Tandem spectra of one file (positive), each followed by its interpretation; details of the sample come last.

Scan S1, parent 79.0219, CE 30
61.0115 289 C2H5S+ loss of H2O, 62.0192 61, 63.9986 875, 79.0219 999 precursor
Which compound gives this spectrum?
Ion formula probably C2H7OS+. Confidence 0.90. It comes off at 13.3 min.
Structure candidates for C2H6OS [M+H]+, most likely first: Dimethyl sulfoxide, C[S+](C)[O-] 0.41; 2-Mercaptoethanol, OCCS 0.04; something else 0.55

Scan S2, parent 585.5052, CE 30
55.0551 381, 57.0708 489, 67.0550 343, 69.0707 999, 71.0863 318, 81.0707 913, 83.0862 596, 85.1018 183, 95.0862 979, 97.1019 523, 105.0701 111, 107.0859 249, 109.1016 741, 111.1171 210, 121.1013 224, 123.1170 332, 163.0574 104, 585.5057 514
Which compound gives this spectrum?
Low-mass fragments fit 123.1170 C9H15+, 121.1013 C9H13+, 111.1171 C8H15+, 109.1016 C8H13+, 107.0859 C8H11+, 105.0701 C8H9+, 97.1019 C7H13+, 95.0862 C7H11+, 85.1018 C6H13+, 83.0862 C6H11+, 81.0707 C6H9+, 71.0863 C5H11+, 69.0707 C5H9+, 67.0550 C5H7+, 57.0708 C4H9+, 55.0551 C4H7+. Ranked ion formulas (unconfirmed): C42H65O+ (97% of fragment height). It comes off at 13.3 min.

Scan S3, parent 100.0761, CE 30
55.0551 175 C4H7+ loss of CH3NO, 58.0296 58 C2H4NO+ loss of C3H6, 59.0612 29, 60.0453 258 C2H6NO+ loss of C3H4, 69.0343 27 C4H5O+ loss of CH5N, 83.0864 335, 97.9454 15, 100.0763 999 precursor
What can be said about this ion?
Ion formula probably C5H10NO+. Confidence 0.88. It comes off at 13.3 min.
Structure candidates for C5H9NO [M+H]+, most likely first: alpha-Valerolactam, CCCC1NC1=O 0.10; something else 0.90

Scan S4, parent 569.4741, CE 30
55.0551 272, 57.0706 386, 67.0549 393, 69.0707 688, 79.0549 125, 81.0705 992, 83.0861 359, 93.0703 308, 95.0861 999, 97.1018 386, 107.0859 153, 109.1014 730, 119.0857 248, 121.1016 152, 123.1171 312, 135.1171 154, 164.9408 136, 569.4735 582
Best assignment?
Low-mass fragments fit 135.1171 C10H15+, 123.1171 C9H15+, 121.1016 C9H13+, 119.0857 C9H11+, 109.1014 C8H13+, 107.0859 C8H11+, 97.1018 C7H13+, 95.0861 C7H11+, 93.0703 C7H9+, 83.0861 C6H11+, 81.0705 C6H9+, 79.0549 C6H7+, 69.0707 C5H9+, 67.0549 C5H7+, 57.0706 C4H9+, 55.0551 C4H7+. It comes off at 13.4 min.

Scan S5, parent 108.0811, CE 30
52.9434 22, 67.0551 23 C5H7+ loss of C2H3N, 80.0502 31 C5H6N+ loss of C2H4, 88.9301 20, 93.0580 134 C6H7N+•, 108.0813 999 precursor
Which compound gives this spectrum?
Likely formula C7H9N ([M+H]+, ion C7H10N+). Confidence 0.87. It comes off at 13.4 min.
Structure candidates for C7H9N [M+H]+, most likely first: 3-ethylpyridine, CCc1cccnc1 0.37; N-Methylaniline, CNc1ccccc1 0.06; 4-Methylaniline, Cc1ccc(N)cc1 0.05; something else 0.52

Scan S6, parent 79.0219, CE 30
61.0115 318 C2H5S+ loss of H2O, 62.0194 76, 63.9986 914, 79.0220 999 precursor
Annotation?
Ion formula probably C2H7OS+. Confidence 0.90. It comes off at 13.4 min.
Structure candidates for C2H6OS [M+H]+, most likely first: Dimethyl sulfoxide, C[S+](C)[O-] 0.41; 2-Mercaptoethanol, OCCS 0.04; something else 0.55

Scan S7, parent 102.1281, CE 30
58.0660 72 C3H8N+ loss of C3H8, 59.0737 16, 60.0452 13, 72.0815 32 C4H10N+ loss of C2H6, 74.0609 30, 74.0972 230 C4H12N+ loss of C2H4, 102.1282 999 precursor
Annotation?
Likely Triethylamine, CCN(CC)CC (C6H15N, [M+H]+). Likely class: Organonitrogen compounds. Confidence 0.76. It comes off at 13.4 min.
Structure candidates for C6H15N [M+H]+, most likely first: Triethylamine, CCN(CC)CC 0.76; something else 0.24

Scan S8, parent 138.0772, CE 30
67.0299 168 C3H3N2+ loss of C2H5N3, 69.0456 137 C3H5N2+ loss of C2H3N3, 70.0408 418, 94.0406 999 C4H4N3+ loss of CH4N2, 111.0070 45, 121.0511 952 C5H5N4+ loss of NH3, 138.0775 158 precursor
What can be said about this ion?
Likely formula C5H7N5 ([M+H]+, ion C5H8N5+). Confidence 0.73. The spectrum may be mixed. It comes off at 13.4 min.

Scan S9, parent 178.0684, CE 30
72.0845 13, 96.0452 19, 136.0213 76 C7H6NS+ loss of C3H6, 147.8406 12, 149.0295 25 C8H7NS+•, 162.0375 15 C9H8NS+ loss of CH4, 163.0452 185 C9H9NS+•, 164.0401 15, 164.9422 23, 178.0686 999 precursor
Best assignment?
Ion formula C10H12NS+; adduct and structure open. A better scan would help confirm this. Confidence 0.97. It comes off at 13.4 min.
Structure candidates for C10H11NS [M+H]+, most likely first: 2-propan-2-yl-1,3-benzothiazole, CC(C)c1nc2ccccc2s1 0.07; 2-propan-2-ylthieno[2,3-b]pyridine, CC(C)c1cc2cccnc2s1 0.03; something else 0.90

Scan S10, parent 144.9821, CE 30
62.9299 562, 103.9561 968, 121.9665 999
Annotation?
Likely inorganic or metal-containing ion. Confidence 0.80. It comes off at 13.4 min.

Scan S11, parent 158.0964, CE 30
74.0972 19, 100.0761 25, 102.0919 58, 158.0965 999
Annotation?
Ion formula probably C11H12N+. A better scan would help confirm this. It comes off at 13.4 min.

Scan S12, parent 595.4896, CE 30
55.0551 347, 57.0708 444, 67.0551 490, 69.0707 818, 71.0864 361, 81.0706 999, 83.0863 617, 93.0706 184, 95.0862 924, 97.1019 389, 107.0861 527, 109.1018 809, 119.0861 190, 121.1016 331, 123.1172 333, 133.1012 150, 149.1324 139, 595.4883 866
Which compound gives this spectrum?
Low-mass fragments fit 149.1324 C11H17+, 133.1012 C10H13+, 123.1172 C9H15+, 121.1016 C9H13+, 119.0861 C9H11+, 109.1018 C8H13+, 107.0861 C8H11+, 97.1019 C7H13+, 95.0862 C7H11+, 93.0706 C7H9+, 83.0863 C6H11+, 81.0706 C6H9+, 71.0864 C5H11+, 69.0707 C5H9+, 67.0551 C5H7+, 57.0708 C4H9+, 55.0551 C4H7+. It comes off at 13.4 min.

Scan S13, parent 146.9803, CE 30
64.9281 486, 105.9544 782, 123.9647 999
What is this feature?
Likely inorganic or metal-containing ion. Confidence 0.65. It comes off at 13.5 min.

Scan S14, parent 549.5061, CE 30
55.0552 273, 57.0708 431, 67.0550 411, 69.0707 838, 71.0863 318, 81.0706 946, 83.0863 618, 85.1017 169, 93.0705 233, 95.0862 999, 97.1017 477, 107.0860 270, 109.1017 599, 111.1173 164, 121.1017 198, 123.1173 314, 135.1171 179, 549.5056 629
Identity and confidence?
Low-mass fragments fit 135.1171 C10H15+, 123.1173 C9H15+, 121.1017 C9H13+, 111.1173 C8H15+, 109.1017 C8H13+, 107.0860 C8H11+, 97.1017 C7H13+, 95.0862 C7H11+, 93.0705 C7H9+, 85.1017 C6H13+, 83.0863 C6H11+, 81.0706 C6H9+, 71.0863 C5H11+, 69.0707 C5H9+, 67.0550 C5H7+, 57.0708 C4H9+, 55.0552 C4H7+. Ranked ion formulas (unconfirmed): C36H69OS+ (100% of fragment height). It comes off at 13.5 min.

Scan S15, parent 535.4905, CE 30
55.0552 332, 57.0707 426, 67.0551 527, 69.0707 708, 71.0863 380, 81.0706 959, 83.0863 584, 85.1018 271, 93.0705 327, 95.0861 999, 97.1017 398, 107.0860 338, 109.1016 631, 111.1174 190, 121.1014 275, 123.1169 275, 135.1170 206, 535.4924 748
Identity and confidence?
Ranked ion formulas (unconfirmed): C35H67OS+ (100% of fragment height). Assuming C35H67OS+: fragment formulas: 135.1170 C10H15+, 123.1169 C9H15+, 121.1014 C9H13+, 111.1174 C8H15+, 109.1016 C8H13+, 107.0860 C8H11+, 97.1017 C7H13+, 95.0861 C7H11+, 93.0705 C7H9+, 85.1018 C6H13+, 83.0863 C6H11+, 81.0706 C6H9+, 71.0863 C5H11+, 69.0707 C5H9+, 67.0551 C5H7+, 57.0707 C4H9+, 55.0552 C4H7+. It comes off at 13.5 min.

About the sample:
Species: Homo sapiens
MS platform: Thermo Q Exactive Orbitrap
This injection: treatment: normoxia (control); time: 24 h; strain: 5637 bladder cancer cell line; material: cultured cells; method: positive mode, reversed phase; chromatography: Reversed phase; Acquity UPLC HSS T3 (150 x 2.1mm,1.8um)
Study: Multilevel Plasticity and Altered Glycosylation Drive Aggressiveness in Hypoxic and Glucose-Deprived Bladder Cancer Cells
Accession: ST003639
